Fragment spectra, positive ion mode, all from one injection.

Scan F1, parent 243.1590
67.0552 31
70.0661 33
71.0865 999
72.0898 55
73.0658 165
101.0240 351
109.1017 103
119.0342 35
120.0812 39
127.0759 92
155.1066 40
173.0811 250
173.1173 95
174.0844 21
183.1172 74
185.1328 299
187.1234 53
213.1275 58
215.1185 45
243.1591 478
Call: Ion formula probably C13H23O4+. Confidence 0.71. tR 9.6 min.

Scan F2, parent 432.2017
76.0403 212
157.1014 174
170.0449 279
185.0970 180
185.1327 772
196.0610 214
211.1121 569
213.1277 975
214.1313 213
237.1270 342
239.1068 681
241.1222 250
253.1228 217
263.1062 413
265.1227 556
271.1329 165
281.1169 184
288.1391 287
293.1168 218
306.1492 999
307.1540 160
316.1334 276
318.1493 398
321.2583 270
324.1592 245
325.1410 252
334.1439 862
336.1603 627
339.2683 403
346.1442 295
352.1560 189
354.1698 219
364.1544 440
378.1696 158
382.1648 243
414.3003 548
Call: Probably not a sample metabolite as such: calcium adduct ion, CaC17H34N3O7+. Confidence 0.72. tR 9.6 min.

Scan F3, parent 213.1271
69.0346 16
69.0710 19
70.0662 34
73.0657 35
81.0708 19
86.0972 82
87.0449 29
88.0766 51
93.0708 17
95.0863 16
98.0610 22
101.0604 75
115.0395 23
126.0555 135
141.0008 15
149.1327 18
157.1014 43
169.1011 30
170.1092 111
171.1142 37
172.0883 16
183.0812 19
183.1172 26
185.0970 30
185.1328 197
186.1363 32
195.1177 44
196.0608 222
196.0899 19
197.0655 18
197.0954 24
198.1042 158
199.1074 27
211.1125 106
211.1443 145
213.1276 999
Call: Precursor loses H2O to 195.1177, CO to 185.1328, C2H4 to 185.0970, CH2O to 183.1172. By mass alone: 169.1011 C13H13+, 157.1014 C12H13+, 73.0657 C4H9O+. Formula: undetermined. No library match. tR 9.6 min.

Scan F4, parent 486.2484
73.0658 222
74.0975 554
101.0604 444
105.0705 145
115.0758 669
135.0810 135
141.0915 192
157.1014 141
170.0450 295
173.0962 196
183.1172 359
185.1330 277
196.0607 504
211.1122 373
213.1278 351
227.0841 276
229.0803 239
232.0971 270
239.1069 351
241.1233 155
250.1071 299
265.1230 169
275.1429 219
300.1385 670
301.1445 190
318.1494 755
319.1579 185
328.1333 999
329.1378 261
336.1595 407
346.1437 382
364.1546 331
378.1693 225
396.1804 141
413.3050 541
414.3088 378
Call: Ion formula probably C27H36NO7+. Confidence 0.61. tR 9.6 min.

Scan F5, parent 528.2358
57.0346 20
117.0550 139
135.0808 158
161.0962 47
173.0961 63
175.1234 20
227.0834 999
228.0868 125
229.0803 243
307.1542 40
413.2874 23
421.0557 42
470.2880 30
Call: Ion formula probably C26H39ClNO8+. Confidence 0.81. tR 9.6 min.

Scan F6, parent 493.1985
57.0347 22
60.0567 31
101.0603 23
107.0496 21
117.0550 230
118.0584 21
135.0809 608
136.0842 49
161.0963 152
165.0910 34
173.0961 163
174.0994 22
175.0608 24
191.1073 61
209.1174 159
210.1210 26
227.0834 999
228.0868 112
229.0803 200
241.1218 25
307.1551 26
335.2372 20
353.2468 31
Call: C26H34ClO7+; most likely C26H33ClO7 as [M+H]+. No structure assigned. Likely class: Benzene and substituted derivatives. Confidence 0.76. tR 9.6 min.
Candidates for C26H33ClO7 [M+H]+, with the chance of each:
  CC(C)(c1ccc(OCC(O)CCl)cc1)c1ccc(OCC(COC2CO2)OCC2CO2)cc1 (in silico): 12%
  something else: 88%

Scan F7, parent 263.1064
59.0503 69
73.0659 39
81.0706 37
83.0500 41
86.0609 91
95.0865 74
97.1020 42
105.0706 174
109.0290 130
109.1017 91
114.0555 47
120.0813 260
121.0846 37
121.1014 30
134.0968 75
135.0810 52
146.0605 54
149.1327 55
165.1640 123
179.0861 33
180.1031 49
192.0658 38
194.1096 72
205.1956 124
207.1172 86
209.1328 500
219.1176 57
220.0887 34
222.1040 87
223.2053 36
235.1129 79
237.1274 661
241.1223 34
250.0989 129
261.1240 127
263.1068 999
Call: Precursor loses CO to 235.1129. By mass alone: 120.0813 C8H10N+, 109.0290 C6H5O2+, 105.0706 C8H9+. Possible markers: 120.0813 (phenylalanine immonium). Formula: undetermined. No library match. tR 9.6 min.

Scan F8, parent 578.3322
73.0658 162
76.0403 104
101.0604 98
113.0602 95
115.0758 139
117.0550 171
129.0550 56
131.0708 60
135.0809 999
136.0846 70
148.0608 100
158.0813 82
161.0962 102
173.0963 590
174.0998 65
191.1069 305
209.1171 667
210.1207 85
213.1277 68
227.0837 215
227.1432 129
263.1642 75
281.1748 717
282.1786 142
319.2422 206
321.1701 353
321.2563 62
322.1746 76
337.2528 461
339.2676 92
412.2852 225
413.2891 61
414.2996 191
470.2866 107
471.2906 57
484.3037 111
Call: Ion formula probably C31H48NO9+. Confidence 0.65. tR 9.6 min.

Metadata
Source: Fusarium fujikuroi
Instrument: Q Exactive
Treatment: conditioned medium of R. solanacearum GMI1000 (ralsolamycin producer)
Medium: low-nitrogen ICI medium (6 mM NH4NO3)
Material: culture extract
Study: Fusarium
